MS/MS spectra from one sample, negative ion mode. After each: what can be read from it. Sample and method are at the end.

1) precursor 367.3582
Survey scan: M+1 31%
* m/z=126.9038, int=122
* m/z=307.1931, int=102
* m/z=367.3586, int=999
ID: Ion formula probably C24H47O2-. This scan alone may not settle the call. Elutes at 10.4 min.

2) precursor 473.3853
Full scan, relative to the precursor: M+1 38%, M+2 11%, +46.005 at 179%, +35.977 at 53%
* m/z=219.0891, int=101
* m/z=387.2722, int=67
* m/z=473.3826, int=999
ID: Ion formula probably C27H53O6-. This scan alone may not settle the call. Elutes at 10.4 min.

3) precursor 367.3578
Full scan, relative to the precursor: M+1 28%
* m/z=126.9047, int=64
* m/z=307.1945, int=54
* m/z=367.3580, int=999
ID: Ion formula probably C24H47O2-. This scan alone may not settle the call. Elutes at 10.4 min.

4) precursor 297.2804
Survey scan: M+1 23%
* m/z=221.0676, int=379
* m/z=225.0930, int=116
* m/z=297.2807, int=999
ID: Composition C19H37O2-; not identified further. This scan alone may not settle the call. Elutes at 10.5 min.

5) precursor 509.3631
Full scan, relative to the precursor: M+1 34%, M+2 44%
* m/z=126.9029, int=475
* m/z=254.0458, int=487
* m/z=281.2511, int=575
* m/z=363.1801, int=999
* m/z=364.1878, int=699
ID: Ion formula probably C33H49O4-. This scan alone may not settle the call. Much of the strong signal is not assigned to this ion. Elutes at 10.5 min.

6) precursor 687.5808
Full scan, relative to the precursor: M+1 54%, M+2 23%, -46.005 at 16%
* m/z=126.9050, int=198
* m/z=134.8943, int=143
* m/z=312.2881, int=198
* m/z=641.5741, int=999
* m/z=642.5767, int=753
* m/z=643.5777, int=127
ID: Likely inorganic or metal-containing ion. Confidence 0.80. Elutes at 10.6 min.

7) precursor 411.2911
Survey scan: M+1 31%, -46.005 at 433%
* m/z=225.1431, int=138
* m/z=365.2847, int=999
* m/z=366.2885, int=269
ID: Composition C27H39O3-; not identified further. Class: Steroids and steroid derivatives. Confidence 0.92. Elutes at 10.6 min.
Peak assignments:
m/z 365.2847 C26H37O- loss of CH2O2

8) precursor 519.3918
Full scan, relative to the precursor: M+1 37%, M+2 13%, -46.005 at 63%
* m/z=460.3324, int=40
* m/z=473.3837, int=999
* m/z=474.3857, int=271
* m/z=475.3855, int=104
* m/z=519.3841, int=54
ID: Composition C28H55O8-; not identified further. This scan alone may not settle the call. Confidence 0.96. Elutes at 10.6 min.
Peak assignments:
m/z 473.3837 C27H53O6- loss of CH2O2

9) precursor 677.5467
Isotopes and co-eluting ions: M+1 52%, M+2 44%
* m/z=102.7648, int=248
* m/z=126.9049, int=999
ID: Likely inorganic or metal-containing ion. This scan alone may not settle the call. Confidence 0.78. Elutes at 10.6 min.

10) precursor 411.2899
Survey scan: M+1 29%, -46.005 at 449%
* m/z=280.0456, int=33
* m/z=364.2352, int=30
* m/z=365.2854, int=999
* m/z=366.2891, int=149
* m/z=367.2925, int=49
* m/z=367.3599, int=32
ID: Composition C27H39O3-; not identified further. This scan alone may not settle the call. Confidence 0.97. Elutes at 10.6 min.
Peak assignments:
m/z 365.2854 C26H37O- loss of CH2O2

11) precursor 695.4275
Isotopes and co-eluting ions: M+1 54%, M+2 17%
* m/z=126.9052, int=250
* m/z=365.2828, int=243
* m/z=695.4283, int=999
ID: Ion formula probably C40H59N2O8-. This scan alone may not settle the call. Elutes at 10.7 min.

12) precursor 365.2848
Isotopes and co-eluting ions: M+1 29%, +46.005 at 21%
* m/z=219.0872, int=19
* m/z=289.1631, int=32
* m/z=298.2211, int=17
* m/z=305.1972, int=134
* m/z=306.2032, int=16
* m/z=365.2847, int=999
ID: Ion formula probably C26H37O-. Another ion of the same compound would help confirm this. Elutes at 10.7 min.

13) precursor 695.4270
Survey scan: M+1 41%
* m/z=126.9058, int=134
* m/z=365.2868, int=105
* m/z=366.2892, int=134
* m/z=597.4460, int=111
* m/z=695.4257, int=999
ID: Ion formula probably C40H59N2O8-. This scan alone may not settle the call. Elutes at 10.7 min.

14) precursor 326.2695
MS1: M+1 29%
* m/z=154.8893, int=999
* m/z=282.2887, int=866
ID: Composition C19H36NO3-; not identified further. This scan alone may not settle the call. Much of the strong signal is not assigned to this ion. Elutes at 10.7 min.

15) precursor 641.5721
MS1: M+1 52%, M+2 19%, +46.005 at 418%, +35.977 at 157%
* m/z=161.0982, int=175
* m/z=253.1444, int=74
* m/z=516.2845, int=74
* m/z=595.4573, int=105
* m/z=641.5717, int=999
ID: Ion formula probably C39H77O6-. This scan alone may not settle the call. Confidence 0.87. Elutes at 10.9 min.
Peak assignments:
m/z 641.5717 precursor
m/z 253.1444 C14H21O4-
m/z 161.0982 C11H13O-

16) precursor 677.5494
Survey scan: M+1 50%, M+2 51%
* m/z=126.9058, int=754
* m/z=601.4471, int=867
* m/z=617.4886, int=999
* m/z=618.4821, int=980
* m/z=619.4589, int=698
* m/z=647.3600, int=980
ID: Ion formula probably C39H78ClO6-. Another ion of the same compound would help confirm this. Elutes at 10.9 min.

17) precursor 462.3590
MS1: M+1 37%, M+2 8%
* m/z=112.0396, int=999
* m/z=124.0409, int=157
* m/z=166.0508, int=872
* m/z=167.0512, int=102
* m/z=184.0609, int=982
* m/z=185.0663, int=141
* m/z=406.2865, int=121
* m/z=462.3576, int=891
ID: Ion formula probably C28H48NO4-. Confidence 0.57. Elutes at 10.9 min.
Peak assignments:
m/z 462.3576 precursor
m/z 184.0609 C8H10NO4-
m/z 166.0508 C8H8NO3-
m/z 124.0409 C6H6NO2-
m/z 112.0396 C5H6NO2-

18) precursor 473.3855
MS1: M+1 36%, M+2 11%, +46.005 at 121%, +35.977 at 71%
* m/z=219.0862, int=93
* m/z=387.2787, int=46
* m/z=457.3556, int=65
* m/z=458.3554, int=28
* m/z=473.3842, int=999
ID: Ion formula probably C27H53O6-. Another ion of the same compound would help confirm this. Elutes at 11.0 min.

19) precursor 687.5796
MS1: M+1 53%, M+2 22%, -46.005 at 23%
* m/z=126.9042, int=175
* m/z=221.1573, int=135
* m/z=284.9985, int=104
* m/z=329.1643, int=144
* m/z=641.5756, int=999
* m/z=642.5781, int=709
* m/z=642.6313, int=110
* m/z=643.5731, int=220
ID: Likely inorganic or metal-containing ion. Confidence 0.80. Elutes at 11.0 min.

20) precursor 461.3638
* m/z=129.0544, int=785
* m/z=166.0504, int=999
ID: Composition C29H49O4-; not identified further. This scan alone may not settle the call. Much of the strong signal is not assigned to this ion. Elutes at 11.0 min.

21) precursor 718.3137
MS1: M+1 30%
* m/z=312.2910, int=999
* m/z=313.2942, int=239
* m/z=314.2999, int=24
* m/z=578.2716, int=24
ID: Candidate ion formulas, none certain: C40H46F2N3O5S- 0.20. Elutes at 11.0 min.

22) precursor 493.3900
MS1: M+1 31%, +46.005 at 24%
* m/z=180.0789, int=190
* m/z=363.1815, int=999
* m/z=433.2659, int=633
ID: Ion formula probably C30H53O5-. Another ion of the same compound would help confirm this. Much of the strong signal is not assigned to this ion. Elutes at 11.0 min.

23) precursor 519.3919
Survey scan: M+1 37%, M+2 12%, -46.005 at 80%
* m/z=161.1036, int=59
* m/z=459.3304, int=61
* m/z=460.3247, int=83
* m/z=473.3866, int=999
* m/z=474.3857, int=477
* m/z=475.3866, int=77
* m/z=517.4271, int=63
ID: Ion formula probably C28H55O8-. This scan alone may not settle the call. Confidence 0.82. Elutes at 11.0 min.
Peak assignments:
m/z 473.3866 C27H53O6- loss of CH2O2

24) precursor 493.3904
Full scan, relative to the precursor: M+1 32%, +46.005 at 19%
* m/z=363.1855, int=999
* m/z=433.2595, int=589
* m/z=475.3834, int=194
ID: Ion formula probably C30H53O5-. Another ion of the same compound would help confirm this. Much of the strong signal is not assigned to this ion. Elutes at 11.1 min.

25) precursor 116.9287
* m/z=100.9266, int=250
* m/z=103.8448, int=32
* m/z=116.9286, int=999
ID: Likely inorganic or metal-containing ion. This scan alone may not settle the call. Confidence 0.78. Elutes at 11.1 min.

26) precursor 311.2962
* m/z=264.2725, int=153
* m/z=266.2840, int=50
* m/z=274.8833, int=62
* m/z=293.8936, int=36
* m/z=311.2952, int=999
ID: Ion formula probably C20H39O2-. Elutes at 11.1 min.

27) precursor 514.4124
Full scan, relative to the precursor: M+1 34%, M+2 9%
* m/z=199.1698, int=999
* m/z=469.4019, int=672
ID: Ion formula probably C29H56NO6-. This scan alone may not settle the call. Confidence 0.81. Elutes at 11.2 min.
Peak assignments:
m/z 199.1698 C12H23O2-

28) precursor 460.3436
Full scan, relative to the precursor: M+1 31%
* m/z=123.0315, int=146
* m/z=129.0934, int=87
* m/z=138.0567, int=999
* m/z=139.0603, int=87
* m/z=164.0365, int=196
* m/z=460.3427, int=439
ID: Composition C28H46NO4-; not identified further. This scan alone may not settle the call. Confidence 0.92. Elutes at 11.3 min.
Peak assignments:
m/z 460.3427 precursor
m/z 138.0567 C7H8NO2-
Chance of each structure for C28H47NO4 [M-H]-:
22% CC(=CCOC(=O)CCC1=C(C)C(O)=NC1=O)CCCC(C)CCCC(C)CCCC(C)C
78% not listed

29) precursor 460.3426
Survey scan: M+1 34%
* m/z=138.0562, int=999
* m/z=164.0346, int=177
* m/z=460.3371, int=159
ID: Ion formula probably C28H46NO4-. Confidence 0.54. Elutes at 11.3 min.
Peak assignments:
m/z 164.0346 C8H6NO3-
m/z 138.0562 C7H8NO2-
Chance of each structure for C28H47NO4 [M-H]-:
45% CC(=CCOC(=O)CCC1=C(C)C(O)=NC1=O)CCCC(C)CCCC(C)CCCC(C)C
55% not listed

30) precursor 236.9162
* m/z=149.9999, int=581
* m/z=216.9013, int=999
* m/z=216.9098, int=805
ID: Likely inorganic or metal-containing ion. This scan alone may not settle the call. Confidence 0.78. Elutes at 11.5 min.

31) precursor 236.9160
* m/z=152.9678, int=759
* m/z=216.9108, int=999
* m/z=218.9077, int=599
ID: Likely inorganic or metal-containing ion. This scan alone may not settle the call. Confidence 0.78. Elutes at 11.6 min.

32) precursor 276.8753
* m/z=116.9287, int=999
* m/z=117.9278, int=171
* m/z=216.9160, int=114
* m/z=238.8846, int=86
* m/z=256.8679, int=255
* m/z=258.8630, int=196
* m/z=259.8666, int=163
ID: Likely inorganic or metal-containing ion. Confidence 0.80. Elutes at 11.7 min.

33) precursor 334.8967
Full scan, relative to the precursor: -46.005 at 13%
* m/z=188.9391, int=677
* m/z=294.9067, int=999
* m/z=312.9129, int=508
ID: Likely inorganic or metal-containing ion. Confidence 0.80. Elutes at 11.9 min.

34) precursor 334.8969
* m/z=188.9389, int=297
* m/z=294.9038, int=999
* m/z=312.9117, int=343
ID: Likely inorganic or metal-containing ion. Confidence 0.80. Elutes at 11.9 min.

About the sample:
Species: Asparagopsis taxiformis
Mass spectrometer: Bruker timsTOF
Run details: material: gametophyte thalli; sampling year: 2021; time: Winter; sample source: sample
Project: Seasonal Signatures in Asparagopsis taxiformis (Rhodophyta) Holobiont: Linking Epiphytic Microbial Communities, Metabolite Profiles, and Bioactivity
